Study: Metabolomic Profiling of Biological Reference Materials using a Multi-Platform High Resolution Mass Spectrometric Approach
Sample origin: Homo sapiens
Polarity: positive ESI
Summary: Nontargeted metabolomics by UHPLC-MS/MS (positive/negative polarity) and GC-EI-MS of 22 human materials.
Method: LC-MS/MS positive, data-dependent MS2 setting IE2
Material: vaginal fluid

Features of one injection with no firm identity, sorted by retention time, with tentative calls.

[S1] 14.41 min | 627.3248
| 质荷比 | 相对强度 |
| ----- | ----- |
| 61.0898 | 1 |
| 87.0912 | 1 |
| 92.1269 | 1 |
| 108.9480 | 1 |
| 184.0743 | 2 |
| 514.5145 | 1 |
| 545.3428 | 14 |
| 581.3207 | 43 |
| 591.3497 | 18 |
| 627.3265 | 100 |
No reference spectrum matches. No formula scored well. Mass differences fit HCl to 591.3497, CH2O2 to 581.3207.

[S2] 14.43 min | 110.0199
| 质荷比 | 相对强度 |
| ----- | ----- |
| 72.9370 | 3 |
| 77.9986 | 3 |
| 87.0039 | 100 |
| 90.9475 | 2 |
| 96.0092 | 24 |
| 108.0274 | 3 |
Probably not a sample metabolite as such: magnesium adduct ion, MgC2H4N3O+. (p = 0.92)

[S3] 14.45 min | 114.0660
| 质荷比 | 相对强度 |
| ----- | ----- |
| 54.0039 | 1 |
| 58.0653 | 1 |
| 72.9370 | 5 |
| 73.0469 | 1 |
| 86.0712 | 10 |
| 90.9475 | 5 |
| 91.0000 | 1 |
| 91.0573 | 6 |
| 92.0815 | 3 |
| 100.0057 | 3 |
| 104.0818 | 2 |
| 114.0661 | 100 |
Likely formula C4H7N3O ([M+H]+, ion C4H8N3O+).

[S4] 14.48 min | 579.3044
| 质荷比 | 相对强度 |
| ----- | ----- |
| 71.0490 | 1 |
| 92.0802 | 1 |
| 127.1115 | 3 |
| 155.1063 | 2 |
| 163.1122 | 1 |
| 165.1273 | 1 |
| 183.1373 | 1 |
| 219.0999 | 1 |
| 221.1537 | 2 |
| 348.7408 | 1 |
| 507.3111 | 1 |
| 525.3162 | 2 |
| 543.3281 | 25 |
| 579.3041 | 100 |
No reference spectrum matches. No formula scored well. Mass differences fit HCl to 543.3281. Low-mass fragments fit 155.1063 C9H15O2+, 127.1115 C8H15O+.

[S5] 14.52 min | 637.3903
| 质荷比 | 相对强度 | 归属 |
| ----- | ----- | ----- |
| 92.0820 | 2 |  |
| 184.0735 | 3 |  |
| 527.3309 | 3 |  |
| 529.3455 | 4 |  |
| 545.3475 | 2 |  |
| 547.3593 | 88 | C27H56KO8+ loss of C3H6O3 |
| 563.3544 | 5 | C27H56KO9+ loss of C3H6O2 |
| 565.3157 | 5 |  |
| 599.3217 | 22 |  |
| 601.3259 | 11 |  |
| 637.3903 | 100 | precursor |
Tentative composition C30H62KO11+. This ion alone may not settle the call. (p = 0.69)

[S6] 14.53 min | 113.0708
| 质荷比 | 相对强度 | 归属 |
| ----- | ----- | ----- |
| 56.0362 | 1 |  |
| 56.9849 | 1 |  |
| 60.0179 | 1 |  |
| 65.9942 | 1 |  |
| 69.0447 | 46 | C3H5N2+ loss of C2H4O |
| 90.0007 | 10 |  |
| 96.8895 | 1 |  |
| 98.0070 | 2 |  |
| 99.0058 | 13 |  |
| 108.0114 | 3 |  |
| 109.0246 | 1 |  |
| 113.0707 | 100 | precursor |
Likely formula C5H8N2O ([M+H]+, ion C5H9N2O+). (p = 0.86).
Structure candidates for C5H8N2O [M+H]+, most likely first: OCCn1ccnc1 (45%); something else (55%)

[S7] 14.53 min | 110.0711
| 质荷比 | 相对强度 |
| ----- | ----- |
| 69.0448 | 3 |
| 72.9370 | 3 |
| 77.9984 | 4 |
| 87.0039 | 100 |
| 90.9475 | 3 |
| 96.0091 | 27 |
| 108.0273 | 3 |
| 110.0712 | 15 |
Tentative composition C5H8N3+. This scan alone may not settle the call. Much of the strong signal is not assigned to this ion.

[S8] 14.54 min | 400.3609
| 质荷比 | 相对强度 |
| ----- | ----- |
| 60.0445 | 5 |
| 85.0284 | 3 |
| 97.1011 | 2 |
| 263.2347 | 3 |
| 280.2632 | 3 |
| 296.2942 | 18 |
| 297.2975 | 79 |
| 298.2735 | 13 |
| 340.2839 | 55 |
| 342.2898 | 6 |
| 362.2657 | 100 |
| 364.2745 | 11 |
Tentative composition C23H47N2O3+. The selected precursor is its M+1 isotope peak.
